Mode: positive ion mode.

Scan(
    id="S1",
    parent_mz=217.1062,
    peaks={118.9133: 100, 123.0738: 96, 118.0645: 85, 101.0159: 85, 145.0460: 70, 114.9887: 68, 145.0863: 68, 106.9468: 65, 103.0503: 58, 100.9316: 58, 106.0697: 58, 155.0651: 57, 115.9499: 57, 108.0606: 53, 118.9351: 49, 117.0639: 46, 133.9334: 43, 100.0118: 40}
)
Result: Low-mass fragments fit 145.0863 C7H13O3+. No confident formula. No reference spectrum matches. tR 2.5 min.

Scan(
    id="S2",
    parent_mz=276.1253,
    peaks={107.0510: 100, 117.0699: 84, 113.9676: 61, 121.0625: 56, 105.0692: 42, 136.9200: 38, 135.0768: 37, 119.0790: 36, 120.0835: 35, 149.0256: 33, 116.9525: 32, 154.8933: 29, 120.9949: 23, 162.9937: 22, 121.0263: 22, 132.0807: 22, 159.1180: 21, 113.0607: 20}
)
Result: Low-mass fragments fit 132.0807 C9H10N+, 117.0699 C9H9+. No confident formula. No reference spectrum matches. tR 2.5 min.

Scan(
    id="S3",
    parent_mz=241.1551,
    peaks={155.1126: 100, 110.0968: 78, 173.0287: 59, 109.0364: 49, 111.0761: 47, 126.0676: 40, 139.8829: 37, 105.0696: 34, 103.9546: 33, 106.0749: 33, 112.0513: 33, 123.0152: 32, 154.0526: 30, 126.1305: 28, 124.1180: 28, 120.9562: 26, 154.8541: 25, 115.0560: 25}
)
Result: Tentative composition C12H21N2O3+. A better scan would help confirm this. Much of the strong signal is not assigned to this ion. tR 2.5 min.

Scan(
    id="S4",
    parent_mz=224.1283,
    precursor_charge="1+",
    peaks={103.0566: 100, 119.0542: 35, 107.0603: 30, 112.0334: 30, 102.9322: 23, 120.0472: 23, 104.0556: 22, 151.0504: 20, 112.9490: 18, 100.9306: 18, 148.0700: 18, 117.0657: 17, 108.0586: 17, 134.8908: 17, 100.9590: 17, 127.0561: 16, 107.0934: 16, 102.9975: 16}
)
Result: Tentative composition C12H18NO3+. Much of the strong signal is not assigned to this ion. tR 2.6 min.

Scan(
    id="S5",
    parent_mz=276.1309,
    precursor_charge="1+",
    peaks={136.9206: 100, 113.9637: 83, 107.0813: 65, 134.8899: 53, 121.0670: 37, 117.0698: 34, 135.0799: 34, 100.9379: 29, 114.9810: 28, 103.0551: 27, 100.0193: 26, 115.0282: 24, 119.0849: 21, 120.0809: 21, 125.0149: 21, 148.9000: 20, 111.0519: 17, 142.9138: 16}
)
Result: Low-mass fragments fit 120.0809 C8H10N+, 117.0698 C9H9+, 107.0813 C3H11N2O2+. Possible markers: 120.0809 (phenylalanine immonium). No confident formula. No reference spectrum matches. tR 2.6 min.

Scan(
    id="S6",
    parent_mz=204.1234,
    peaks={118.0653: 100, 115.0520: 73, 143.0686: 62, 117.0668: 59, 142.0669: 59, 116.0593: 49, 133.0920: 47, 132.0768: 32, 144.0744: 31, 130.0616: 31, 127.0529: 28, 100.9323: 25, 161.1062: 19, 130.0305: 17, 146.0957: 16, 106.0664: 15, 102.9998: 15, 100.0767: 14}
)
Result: Tentative composition C9H18NO4+. Much of the strong signal is not assigned to this ion. tR 2.7 min.

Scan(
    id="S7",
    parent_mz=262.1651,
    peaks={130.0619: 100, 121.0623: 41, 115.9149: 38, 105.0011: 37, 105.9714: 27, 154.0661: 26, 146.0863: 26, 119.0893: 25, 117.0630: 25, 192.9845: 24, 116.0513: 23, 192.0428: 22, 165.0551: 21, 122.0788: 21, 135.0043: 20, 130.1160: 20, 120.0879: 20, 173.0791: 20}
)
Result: Tentative composition C12H24NO5+. Much of the strong signal is not assigned to this ion. tR 2.7 min.

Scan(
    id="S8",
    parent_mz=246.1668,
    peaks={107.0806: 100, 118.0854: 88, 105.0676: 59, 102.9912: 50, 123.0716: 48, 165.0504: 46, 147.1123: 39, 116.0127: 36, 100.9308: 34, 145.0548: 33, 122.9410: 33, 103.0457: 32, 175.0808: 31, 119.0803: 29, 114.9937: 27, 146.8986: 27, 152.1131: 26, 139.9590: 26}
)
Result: No confident formula. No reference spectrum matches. tR 2.9 min.

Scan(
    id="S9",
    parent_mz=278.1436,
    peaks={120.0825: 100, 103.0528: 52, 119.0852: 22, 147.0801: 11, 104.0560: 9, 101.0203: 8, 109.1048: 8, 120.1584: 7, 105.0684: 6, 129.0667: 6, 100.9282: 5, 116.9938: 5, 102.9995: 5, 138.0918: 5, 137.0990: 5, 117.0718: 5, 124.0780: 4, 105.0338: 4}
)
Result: No confident formula. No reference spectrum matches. tR 3.0 min.

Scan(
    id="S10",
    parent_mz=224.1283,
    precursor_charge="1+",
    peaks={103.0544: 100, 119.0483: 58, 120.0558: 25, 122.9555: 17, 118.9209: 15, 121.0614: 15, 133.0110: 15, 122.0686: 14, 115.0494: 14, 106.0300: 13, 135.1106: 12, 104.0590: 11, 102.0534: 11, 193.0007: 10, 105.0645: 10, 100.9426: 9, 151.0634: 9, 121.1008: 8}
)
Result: Tentative composition C12H18NO3+. tR 3.1 min.

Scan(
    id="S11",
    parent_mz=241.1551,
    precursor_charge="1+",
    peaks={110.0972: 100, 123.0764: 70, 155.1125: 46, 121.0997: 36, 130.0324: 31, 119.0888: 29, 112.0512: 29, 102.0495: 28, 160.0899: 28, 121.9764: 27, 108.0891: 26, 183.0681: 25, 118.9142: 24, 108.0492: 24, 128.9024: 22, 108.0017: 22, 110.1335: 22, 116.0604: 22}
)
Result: Tentative composition C12H21N2O3+. A better scan would help confirm this. Much of the strong signal is not assigned to this ion. tR 3.1 min.

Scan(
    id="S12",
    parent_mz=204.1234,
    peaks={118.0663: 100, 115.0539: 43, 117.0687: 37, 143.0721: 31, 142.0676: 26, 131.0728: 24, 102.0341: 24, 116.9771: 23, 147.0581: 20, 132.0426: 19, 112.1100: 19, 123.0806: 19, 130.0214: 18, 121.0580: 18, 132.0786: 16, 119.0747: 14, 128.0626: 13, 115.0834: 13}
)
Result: No confident formula. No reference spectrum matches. tR 3.1 min.

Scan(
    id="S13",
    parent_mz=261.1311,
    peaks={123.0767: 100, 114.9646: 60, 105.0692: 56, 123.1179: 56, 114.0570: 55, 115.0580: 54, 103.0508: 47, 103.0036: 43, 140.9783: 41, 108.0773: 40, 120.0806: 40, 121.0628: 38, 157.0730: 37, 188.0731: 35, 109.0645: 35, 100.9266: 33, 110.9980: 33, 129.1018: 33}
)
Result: Low-mass fragments fit 120.0806 C8H10N+, 109.0645 C7H9O+. Possible markers: 120.0806 (phenylalanine immonium). No confident formula. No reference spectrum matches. tR 3.1 min.

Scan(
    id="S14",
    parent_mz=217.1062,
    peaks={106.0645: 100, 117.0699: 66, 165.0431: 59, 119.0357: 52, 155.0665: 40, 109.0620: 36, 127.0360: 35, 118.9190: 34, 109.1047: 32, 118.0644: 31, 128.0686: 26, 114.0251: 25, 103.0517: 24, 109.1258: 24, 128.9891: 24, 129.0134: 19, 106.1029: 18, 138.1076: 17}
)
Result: Low-mass fragments fit 117.0699 C9H9+. No confident formula. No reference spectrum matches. tR 3.2 min.

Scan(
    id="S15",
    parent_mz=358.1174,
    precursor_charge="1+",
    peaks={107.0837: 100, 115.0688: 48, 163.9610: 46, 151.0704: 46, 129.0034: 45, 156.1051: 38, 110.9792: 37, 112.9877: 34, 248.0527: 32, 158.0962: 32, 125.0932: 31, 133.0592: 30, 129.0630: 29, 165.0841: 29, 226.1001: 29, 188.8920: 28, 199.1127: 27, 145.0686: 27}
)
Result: Low-mass fragments fit 158.0962 C11H12N+. No confident formula. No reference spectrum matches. tR 3.2 min.

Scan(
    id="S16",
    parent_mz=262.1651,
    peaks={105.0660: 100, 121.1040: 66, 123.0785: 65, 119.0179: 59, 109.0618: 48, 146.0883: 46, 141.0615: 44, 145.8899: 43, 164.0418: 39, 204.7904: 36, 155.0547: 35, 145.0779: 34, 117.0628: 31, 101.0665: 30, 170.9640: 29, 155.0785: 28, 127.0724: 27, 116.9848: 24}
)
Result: No confident formula. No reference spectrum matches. tR 3.3 min.

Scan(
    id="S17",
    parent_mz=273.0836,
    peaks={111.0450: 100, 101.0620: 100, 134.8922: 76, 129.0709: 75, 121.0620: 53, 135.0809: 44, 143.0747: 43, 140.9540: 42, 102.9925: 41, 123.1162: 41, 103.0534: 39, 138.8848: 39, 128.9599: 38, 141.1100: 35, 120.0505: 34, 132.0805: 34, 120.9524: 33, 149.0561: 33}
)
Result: Low-mass fragments fit 135.0809 C9H11O+, 132.0805 C9H10N+. No confident formula. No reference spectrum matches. tR 3.3 min.

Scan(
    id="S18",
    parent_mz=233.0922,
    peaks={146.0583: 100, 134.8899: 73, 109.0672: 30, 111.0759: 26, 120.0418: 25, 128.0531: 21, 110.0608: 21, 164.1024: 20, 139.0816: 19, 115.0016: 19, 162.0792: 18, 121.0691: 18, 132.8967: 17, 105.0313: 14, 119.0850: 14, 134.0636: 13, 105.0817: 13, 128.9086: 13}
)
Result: Tentative composition C12H13N2O3+. A better scan would help confirm this. Much of the strong signal is not assigned to this ion. tR 3.3 min.

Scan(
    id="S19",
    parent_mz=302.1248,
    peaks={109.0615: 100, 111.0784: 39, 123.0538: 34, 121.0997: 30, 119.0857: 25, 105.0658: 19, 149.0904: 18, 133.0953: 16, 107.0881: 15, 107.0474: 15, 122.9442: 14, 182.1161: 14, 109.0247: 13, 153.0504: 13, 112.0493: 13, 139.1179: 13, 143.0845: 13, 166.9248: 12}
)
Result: Low-mass fragments fit 119.0857 C9H11+, 105.0658 C3H9N2O2+. No confident formula. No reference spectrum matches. tR 3.4 min.

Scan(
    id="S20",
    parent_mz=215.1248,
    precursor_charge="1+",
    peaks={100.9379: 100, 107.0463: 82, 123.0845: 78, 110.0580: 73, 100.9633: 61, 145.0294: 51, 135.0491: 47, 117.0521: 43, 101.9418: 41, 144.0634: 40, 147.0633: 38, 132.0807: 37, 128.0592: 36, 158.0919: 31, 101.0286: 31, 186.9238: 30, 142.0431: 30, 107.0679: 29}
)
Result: Mass differences fit C5H8 to 147.0633. Low-mass fragments fit 132.0807 C9H10N+. No confident formula. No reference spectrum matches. tR 3.4 min.

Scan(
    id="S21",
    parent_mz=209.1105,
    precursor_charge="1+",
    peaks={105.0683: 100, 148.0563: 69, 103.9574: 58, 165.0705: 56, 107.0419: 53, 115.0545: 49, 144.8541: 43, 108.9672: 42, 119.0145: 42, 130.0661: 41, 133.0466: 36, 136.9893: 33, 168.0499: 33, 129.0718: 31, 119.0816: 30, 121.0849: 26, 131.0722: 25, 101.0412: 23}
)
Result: No confident formula. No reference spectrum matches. tR 3.5 min.

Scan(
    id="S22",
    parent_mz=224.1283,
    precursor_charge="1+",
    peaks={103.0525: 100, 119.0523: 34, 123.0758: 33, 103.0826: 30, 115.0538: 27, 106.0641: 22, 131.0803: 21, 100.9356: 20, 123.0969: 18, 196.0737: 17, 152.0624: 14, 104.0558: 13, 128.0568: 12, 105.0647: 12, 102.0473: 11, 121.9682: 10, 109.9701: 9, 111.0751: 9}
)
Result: Tentative composition C12H18NO3+. Much of the strong signal is not assigned to this ion. tR 3.5 min.

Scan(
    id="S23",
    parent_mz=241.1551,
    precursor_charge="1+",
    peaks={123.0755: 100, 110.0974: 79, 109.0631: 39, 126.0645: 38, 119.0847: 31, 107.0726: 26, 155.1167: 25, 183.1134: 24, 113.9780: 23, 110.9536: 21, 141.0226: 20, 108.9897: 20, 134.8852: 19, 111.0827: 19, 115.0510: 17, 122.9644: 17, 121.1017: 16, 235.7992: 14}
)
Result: Tentative composition C12H21N2O3+. This ion alone may not settle the call. tR 3.6 min.

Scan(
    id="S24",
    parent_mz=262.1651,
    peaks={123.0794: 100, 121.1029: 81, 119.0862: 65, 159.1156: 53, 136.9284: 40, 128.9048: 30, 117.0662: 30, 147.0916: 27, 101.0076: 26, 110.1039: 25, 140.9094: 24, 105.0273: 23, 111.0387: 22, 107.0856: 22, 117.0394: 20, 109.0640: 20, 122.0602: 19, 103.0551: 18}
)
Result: Tentative composition C12H24NO5+. Much of the strong signal is not assigned to this ion. tR 3.6 min.

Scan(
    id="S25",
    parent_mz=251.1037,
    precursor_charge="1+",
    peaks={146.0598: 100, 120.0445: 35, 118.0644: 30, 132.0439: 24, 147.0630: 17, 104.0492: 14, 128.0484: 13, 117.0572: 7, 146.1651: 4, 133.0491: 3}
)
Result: Ion C12H15N2O4+, likely [M+H]+ of C12H14N2O4; structure open. Confidence 0.70. tR 3.7 min.
Fragment ions: 104.0492 C7H6N+; 118.0644 C8H8N+; 120.0445 C7H6NO+; 132.0439 C8H6NO+; 146.0598 C9H8NO+

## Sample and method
Listed for the study as a whole: rat, mouse
Mass spectrometer: 6530 QTOF/MS
Preparation in this study: Plasma samples from orally dosed animals analysed by LC-MS/MS on an Agilent 6530 QTOF.
Time: 4 h
Material: plasma
Study: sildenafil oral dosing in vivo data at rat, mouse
